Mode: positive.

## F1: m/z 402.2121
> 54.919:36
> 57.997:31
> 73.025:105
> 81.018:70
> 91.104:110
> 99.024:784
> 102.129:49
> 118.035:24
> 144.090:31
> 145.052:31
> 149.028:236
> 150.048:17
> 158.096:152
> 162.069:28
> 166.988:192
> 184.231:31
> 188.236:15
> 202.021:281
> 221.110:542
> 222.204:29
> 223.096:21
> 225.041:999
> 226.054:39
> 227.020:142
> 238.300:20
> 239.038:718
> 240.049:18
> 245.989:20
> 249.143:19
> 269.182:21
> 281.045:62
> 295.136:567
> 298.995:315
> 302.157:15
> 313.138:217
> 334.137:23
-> Tentative composition C19H32NO8+. A better scan would help confirm this. Some main peaks are unassigned, so the spectrum may be mixed. Retention time: 6.6 min.

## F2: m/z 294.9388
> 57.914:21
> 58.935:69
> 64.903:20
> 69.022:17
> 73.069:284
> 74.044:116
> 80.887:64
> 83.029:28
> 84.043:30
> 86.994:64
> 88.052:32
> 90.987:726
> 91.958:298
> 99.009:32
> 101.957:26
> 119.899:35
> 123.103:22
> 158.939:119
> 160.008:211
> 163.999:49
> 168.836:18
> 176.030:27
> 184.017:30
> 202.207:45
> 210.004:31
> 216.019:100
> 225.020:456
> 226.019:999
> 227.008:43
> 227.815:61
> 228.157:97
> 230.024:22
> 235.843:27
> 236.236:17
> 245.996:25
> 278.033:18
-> Reads as salt cluster ion (C4O4F6Na3+). A better scan would help confirm this. Retention time: 6.6 min.

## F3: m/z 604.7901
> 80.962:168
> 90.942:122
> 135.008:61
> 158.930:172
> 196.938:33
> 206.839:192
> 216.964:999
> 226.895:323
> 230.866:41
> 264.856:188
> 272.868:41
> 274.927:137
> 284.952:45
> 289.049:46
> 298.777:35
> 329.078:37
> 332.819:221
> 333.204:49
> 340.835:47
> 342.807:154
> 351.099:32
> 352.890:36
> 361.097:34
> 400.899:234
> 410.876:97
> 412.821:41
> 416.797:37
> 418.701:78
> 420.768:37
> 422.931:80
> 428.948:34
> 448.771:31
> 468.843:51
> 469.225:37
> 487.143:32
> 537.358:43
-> Reads as inorganic or metal-containing ion. Retention time: 6.6 min.

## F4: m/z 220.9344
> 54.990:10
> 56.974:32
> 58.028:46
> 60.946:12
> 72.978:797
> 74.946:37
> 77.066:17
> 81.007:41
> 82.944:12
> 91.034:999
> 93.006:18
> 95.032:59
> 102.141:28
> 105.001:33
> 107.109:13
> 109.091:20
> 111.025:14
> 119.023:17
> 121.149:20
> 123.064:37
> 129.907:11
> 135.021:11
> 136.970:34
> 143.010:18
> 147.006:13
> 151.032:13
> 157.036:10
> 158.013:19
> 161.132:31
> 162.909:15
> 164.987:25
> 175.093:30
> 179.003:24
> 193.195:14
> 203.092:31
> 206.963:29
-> Reads as siloxane background ion. A better scan would help confirm this. Retention time: 6.6 min.

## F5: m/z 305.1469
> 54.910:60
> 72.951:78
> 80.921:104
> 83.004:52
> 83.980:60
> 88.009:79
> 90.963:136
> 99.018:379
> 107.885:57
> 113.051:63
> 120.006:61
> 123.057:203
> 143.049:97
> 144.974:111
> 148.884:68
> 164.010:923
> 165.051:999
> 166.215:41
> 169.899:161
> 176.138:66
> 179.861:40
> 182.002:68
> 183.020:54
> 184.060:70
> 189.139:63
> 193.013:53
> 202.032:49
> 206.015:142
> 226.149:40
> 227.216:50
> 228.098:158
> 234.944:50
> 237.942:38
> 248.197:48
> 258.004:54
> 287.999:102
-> Tentative composition C14H22N2NaO4+. Retention time: 6.6 min.
Annotated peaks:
  99.018 = C3H3N2O2+
  120.006 = C4H3NNaO2+
  143.049 = C10H7O+
  165.051 = C7H10NaO3+
  184.060 = C8H10NO4+
  189.139 = C12H17N2+
  228.098 = C12H15NNaO2+ (C2H7NO2 lost)

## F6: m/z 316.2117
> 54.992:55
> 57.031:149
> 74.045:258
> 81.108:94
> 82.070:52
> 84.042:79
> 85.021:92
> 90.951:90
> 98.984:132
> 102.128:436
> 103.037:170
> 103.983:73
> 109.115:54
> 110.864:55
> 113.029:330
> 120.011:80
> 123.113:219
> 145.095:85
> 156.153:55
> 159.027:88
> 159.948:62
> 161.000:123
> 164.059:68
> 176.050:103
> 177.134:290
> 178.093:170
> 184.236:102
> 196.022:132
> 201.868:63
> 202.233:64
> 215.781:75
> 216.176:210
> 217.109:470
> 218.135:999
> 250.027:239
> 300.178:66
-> Tentative composition C16H30NO5+. Some main peaks are unassigned, so the spectrum may be mixed. Retention time: 6.6 min.

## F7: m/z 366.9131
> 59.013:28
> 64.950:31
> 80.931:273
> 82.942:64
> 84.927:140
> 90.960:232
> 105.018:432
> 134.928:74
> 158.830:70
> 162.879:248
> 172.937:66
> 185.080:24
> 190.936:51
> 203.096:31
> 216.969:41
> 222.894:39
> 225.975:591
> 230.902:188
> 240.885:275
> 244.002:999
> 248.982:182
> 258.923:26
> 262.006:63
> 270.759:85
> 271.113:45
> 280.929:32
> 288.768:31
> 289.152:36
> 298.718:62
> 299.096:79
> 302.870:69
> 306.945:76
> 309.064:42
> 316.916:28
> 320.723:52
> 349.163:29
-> Reads as inorganic or metal-containing ion. Retention time: 6.6 min.

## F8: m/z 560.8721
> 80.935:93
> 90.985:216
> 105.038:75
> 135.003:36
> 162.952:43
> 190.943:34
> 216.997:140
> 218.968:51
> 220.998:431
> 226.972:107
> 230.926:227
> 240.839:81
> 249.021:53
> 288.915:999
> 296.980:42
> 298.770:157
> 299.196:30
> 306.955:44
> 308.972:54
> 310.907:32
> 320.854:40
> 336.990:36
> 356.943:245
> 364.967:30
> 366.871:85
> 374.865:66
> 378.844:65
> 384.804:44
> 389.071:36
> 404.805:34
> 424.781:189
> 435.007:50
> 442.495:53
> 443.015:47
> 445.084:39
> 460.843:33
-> Reads as inorganic or metal-containing ion. Retention time: 6.6 min.

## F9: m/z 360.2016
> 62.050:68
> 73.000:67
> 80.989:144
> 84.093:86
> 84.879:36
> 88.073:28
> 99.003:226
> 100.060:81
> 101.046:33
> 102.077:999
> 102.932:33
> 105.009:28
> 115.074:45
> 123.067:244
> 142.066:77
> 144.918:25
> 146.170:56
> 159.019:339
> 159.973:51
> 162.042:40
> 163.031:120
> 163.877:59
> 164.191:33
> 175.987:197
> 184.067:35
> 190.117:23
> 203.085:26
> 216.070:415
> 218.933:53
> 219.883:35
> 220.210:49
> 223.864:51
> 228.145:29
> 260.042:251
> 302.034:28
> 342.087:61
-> Ion formula C17H30NO7+; adduct and structure open. A better scan would help confirm this. Retention time: 6.6 min.

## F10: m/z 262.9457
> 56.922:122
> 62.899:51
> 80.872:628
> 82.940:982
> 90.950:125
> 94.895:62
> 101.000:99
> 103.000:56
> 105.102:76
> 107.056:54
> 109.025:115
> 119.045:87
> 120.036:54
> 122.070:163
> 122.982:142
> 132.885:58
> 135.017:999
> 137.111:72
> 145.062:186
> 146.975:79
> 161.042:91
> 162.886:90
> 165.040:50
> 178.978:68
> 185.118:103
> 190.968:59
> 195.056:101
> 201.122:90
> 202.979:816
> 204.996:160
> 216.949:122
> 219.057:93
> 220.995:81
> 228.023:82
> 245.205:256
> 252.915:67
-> No confident formula. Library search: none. Retention time: 6.6 min.

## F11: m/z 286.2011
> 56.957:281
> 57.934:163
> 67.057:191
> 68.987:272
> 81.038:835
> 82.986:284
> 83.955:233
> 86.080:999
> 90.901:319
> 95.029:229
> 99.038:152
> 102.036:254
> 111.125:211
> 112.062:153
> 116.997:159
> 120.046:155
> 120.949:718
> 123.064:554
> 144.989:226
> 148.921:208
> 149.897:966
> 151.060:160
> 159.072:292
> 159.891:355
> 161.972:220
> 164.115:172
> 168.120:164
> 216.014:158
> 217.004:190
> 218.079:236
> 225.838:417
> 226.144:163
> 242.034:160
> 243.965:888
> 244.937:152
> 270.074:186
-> Tentative composition C15H28NO4+. Some main peaks are unassigned, so the spectrum may be mixed. Retention time: 6.6 min.

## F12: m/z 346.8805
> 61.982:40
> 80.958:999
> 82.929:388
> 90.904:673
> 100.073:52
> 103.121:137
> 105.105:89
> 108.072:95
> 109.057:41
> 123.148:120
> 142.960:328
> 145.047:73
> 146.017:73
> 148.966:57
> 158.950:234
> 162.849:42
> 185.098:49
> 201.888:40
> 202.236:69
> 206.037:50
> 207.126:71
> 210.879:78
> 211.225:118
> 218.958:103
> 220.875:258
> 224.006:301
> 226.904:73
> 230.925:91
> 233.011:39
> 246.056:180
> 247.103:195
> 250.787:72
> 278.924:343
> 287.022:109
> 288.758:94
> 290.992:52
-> Reads as inorganic or metal-containing ion. A better scan would help confirm this. Retention time: 6.6 min.

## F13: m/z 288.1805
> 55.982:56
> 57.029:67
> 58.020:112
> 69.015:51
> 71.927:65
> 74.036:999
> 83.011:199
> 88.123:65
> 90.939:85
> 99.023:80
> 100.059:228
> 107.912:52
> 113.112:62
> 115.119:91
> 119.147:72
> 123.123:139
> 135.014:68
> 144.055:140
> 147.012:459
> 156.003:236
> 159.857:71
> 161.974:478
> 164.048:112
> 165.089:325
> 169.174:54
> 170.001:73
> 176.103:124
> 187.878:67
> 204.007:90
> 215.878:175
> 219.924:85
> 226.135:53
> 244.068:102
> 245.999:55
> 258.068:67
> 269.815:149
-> Tentative composition C14H26NO5+. Some main peaks are unassigned, so the spectrum may be mixed. Retention time: 6.6 min.

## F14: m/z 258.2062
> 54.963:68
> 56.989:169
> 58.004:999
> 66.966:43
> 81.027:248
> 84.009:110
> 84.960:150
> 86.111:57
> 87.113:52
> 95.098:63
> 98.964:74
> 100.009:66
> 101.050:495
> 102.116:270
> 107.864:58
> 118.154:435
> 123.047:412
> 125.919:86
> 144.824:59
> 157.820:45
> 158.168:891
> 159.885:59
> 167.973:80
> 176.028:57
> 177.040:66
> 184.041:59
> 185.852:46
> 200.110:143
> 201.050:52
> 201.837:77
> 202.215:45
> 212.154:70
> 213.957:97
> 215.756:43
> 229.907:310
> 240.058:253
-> Tentative composition C14H28NO3+. Retention time: 6.6 min.

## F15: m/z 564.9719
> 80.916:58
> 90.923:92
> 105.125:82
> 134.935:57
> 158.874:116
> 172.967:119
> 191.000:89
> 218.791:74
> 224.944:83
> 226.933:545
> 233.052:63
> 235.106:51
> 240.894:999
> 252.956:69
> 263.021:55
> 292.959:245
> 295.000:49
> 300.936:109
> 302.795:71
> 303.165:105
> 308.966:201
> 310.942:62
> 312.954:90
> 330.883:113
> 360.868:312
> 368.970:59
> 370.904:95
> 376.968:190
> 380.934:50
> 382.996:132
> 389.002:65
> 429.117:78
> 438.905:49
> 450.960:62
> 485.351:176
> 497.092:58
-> Reads as inorganic or metal-containing ion. Retention time: 6.6 min.

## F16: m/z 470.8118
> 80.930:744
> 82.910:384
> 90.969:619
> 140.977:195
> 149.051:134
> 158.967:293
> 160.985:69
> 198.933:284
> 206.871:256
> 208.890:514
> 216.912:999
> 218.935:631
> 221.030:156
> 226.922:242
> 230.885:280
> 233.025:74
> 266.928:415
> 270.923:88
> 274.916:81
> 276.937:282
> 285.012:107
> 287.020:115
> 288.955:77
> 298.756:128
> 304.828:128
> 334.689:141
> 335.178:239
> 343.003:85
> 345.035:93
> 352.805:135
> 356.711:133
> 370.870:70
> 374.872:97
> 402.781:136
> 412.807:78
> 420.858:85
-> Reads as inorganic or metal-containing ion. Retention time: 6.6 min.

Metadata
Sample origin: Homo sapiens
Instrument: Orbitrap Eclipse
Study design: Lipidomics of NIST SRM 1950 reference plasma was used to test a capillary LC/nanoelectrospray method on an Orbitrap Tribrid instrument. MS/MS acquisition in the Orbitrap analyzer was compared with acquisition in the quadrupole linear ion trap (QLT), each in triplicate.
Method: MS/MS in quadrupole linear ion trap
Material: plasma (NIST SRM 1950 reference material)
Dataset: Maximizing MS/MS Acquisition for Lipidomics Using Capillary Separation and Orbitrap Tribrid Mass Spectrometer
Tags: lipidomics, nanoLC, tribrid instrument
